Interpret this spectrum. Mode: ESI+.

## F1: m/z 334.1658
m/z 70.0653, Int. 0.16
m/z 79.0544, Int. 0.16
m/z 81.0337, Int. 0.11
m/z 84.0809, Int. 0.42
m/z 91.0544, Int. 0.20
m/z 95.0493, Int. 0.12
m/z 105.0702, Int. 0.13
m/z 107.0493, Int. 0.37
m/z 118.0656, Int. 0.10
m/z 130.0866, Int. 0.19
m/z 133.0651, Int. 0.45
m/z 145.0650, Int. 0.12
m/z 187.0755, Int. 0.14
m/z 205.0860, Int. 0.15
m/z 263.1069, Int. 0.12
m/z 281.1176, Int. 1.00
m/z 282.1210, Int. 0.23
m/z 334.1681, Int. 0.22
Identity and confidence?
Tentative composition C18H24NO5+. The spectrum may be mixed. Observed at 7.7 min. CE 53.
Fragment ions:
- m/z 70.0653 C4H8N+
- m/z 79.0544 C6H7+
- m/z 81.0337 C5H5O+
- m/z 84.0809 C5H10N+
- m/z 91.0544 C7H7+
- m/z 95.0493 C6H7O+
- m/z 105.0702 C8H9+
- m/z 107.0493 C7H7O+
- m/z 118.0656 C8H8N+
- m/z 130.0866 C6H12NO2+
- m/z 133.0651 C9H9O+
- m/z 145.0650 C10H9O+
- m/z 187.0755 C12H11O2+
- m/z 205.0860 C12H13O3+
- m/z 263.1069 C18H15O2+ loss of H9NO3
- m/z 281.1176 C18H17O3+ loss of 2 H2O + NH3
- m/z 334.1681 C18H24NO5+ precursor

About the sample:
Source given for the study: Mus musculus
Instrument: Thermo Q Exactive Orbitrap
Run details: chromatography: HILIC; Merck SeQuant ZIC-pHILIC (150 x 2.1mm,5um); material: Feces
Data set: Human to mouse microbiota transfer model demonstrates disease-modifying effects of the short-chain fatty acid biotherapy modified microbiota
